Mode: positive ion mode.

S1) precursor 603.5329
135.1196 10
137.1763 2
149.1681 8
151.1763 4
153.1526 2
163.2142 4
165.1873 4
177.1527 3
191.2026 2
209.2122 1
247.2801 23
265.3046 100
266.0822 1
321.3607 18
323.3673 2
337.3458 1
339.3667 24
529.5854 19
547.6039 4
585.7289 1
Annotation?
Ion formula C39H71O4+; adduct and structure open. This scan alone may not settle the call. Much of the strong signal is not assigned to this ion. Retention time: 1692 s.

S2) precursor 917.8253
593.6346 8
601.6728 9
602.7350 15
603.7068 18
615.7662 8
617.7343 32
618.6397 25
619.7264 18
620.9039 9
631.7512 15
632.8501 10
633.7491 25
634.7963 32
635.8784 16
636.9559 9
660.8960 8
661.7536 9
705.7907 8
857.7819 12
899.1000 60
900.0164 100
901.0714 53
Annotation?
Tentative composition C57H109N2O6+. This ion alone may not settle the call. Retention time: 1693 s.

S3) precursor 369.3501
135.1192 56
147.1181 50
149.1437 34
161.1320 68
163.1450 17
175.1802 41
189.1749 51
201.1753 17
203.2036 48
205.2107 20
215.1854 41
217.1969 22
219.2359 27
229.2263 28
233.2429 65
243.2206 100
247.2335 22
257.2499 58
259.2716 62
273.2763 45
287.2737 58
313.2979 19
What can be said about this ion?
Tentative composition C27H45+. This scan alone may not settle the call. Much of the strong signal is not assigned to this ion. Retention time: 1694 s.

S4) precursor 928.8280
339.3022 1
575.5537 2
577.5746 1
601.5879 52 C41H77O2+
603.5850 26
605.6056 3
606.5994 4
607.6080 2
626.7241 1
627.6480 5
629.6194 100 C43H81O2+
630.2625 3
631.6149 38
655.6205 4 C41H83O5+
657.6838 1
893.9070 9
911.8638 86
Identity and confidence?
Tentative composition C59H110NO6+. Retention time: 1696 s.

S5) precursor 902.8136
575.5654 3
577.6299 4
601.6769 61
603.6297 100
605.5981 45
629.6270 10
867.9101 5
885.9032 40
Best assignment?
Ion formula C57H108NO6+; adduct and structure open. This scan alone may not settle the call. Retention time: 1700 s.

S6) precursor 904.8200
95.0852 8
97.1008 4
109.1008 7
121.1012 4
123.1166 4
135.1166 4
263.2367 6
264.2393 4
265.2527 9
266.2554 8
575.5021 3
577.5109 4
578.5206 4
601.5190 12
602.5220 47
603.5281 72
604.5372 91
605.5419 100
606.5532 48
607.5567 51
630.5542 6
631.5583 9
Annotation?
Ion formula C57H108NO6+; adduct and structure open. The selected precursor is its M+2 isotope peak. Retention time: 1701 s.

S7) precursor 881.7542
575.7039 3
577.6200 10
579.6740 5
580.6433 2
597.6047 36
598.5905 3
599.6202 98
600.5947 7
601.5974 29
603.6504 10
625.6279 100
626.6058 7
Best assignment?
Ion formula C55H102NaO6+; adduct and structure open. This scan alone may not settle the call. Retention time: 1702 s.

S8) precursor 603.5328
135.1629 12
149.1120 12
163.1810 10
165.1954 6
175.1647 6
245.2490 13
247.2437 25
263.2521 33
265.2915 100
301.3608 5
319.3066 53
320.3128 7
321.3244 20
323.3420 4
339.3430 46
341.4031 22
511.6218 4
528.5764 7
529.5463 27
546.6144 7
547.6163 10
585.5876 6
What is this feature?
Tentative composition C39H71O4+. Retention time: 1703 s.

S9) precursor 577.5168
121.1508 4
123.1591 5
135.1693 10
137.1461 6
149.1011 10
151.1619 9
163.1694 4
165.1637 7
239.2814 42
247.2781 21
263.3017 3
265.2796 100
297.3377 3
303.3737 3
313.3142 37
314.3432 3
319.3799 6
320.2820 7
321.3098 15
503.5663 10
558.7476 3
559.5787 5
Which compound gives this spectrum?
Ion formula C37H69O4+; adduct and structure open. This scan alone may not settle the call. Retention time: 1703 s.

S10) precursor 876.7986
263.2809 1
551.5571 3
575.6255 40
577.5882 100 C39H77O2+
578.3896 2
579.5981 53
603.6058 91 C41H79O2+
605.6340 4
841.9819 2
859.0385 1
859.8912 14
Which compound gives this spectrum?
Tentative composition C55H106NO6+. Retention time: 1705 s.

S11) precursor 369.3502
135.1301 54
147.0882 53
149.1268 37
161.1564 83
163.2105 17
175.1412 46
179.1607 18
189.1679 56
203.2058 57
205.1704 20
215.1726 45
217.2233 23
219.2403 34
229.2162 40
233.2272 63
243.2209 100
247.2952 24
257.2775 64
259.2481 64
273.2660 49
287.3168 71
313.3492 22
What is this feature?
Tentative composition C27H45+. This scan alone may not settle the call. Much of the strong signal is not assigned to this ion. Retention time: 1705 s.

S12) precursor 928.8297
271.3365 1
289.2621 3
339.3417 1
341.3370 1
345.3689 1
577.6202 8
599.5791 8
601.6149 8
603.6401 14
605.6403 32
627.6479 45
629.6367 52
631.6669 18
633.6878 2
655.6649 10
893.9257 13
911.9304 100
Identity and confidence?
Tentative composition C59H110NO6+. Retention time: 1705 s.

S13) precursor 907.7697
597.6026 3
599.6254 7
601.6018 12
603.6947 11
604.6319 3
605.6928 7 C43H89+
606.6840 3
623.6696 90 C42H87O2+
624.7293 11
625.6592 100
626.6902 12
627.6741 59
628.6389 7
651.6706 16
890.0757 2
Best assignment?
Tentative composition C57H104NaO6+. Retention time: 1705 s.

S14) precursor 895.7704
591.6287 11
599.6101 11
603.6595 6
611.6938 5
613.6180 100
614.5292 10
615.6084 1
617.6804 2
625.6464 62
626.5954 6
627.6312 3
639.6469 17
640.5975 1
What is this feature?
Ion formula C56H104NaO6+; adduct and structure open. This scan alone may not settle the call. Retention time: 1710 s.

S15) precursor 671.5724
95.0852 3
109.1010 4
121.1011 2
123.1167 2
133.1011 1
135.1168 5 C10H15+
147.1169 7 C11H15+
149.1324 4 C11H17+
161.1325 7 C12H17+
175.1481 4
189.1636 2
203.1793 2
215.1795 2
243.2107 3
257.2261 2
259.2421 2
303.2293 100 C18H32NaO2+
304.2326 19
305.2348 2
369.3514 18 C27H45+
370.3546 5
671.5740 58 C45H76NaO2+ (precursor)
Which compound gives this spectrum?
Tentatively the lipid CE 18:2 (C45H76O2, [M+Na]+). Retention time: 1710 s.

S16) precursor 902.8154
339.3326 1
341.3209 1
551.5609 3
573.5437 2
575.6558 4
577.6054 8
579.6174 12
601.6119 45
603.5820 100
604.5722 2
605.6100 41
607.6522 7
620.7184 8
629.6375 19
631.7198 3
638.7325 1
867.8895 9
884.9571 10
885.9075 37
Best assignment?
Ion formula C57H108NO6+; adduct and structure open. Retention time: 1711 s.

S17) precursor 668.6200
91.9522 6
107.8722 5
107.8768 6
283.2625 97 C18H35O2+
311.2939 100 C20H39O2+
319.6572 7
488.8405 6
621.8612 7
628.2620 7
650.6418 9
668.6190 65 C41H82NO5+ (precursor)
What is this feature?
Tentative composition C41H82NO5+. This scan alone may not settle the call. Retention time: 1713 s.

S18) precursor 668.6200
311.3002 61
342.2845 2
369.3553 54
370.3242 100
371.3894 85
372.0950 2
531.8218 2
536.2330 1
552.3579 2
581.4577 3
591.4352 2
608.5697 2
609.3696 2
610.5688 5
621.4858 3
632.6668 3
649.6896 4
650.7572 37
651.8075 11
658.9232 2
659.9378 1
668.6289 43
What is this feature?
Tentative composition C41H82NO5+. This scan alone may not settle the call. Much of the strong signal is not assigned to this ion. Retention time: 1713 s.

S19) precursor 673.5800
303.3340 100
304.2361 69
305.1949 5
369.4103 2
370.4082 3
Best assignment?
Tentative composition C45H76NaO2+. The selected precursor is its M+2 isotope peak. Retention time: 1713 s.

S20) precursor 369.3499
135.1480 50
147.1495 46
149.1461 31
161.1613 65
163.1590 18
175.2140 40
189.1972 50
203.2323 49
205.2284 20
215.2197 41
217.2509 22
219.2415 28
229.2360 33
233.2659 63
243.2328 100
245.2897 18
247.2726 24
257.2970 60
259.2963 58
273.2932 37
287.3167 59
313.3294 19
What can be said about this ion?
Tentative composition C27H45+. This scan alone may not settle the call. Much of the strong signal is not assigned to this ion. Retention time: 1715 s.

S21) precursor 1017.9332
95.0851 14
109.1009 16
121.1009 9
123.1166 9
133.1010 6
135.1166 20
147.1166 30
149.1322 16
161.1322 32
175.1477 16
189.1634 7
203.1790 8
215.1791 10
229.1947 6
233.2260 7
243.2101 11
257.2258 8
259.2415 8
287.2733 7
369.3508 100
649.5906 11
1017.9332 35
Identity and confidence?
Low-mass fragments fit 161.1322 C12H17+, 149.1322 C11H17+, 147.1166 C11H15+, 135.1166 C10H15+, 133.1010 C10H13+, 123.1166 C9H15+, 121.1009 C9H13+, 109.1009 C8H13+, 95.0851 C7H11+. No confident formula. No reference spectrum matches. Retention time: 1716 s.

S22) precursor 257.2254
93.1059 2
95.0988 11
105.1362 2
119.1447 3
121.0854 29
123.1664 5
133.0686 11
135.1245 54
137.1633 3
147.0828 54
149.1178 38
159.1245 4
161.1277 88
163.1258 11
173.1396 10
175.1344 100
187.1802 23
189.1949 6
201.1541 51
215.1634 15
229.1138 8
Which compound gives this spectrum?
Ion formula C19H29+; adduct and structure open. This scan alone may not settle the call. Much of the strong signal is not assigned to this ion. Retention time: 1717 s.

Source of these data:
Sample origin: Homo sapiens
MS platform: LTQ Velos ETD
Method: LC-MS/MS lipidomics positive mode
Clinical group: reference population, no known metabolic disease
Material: blood plasma
Project: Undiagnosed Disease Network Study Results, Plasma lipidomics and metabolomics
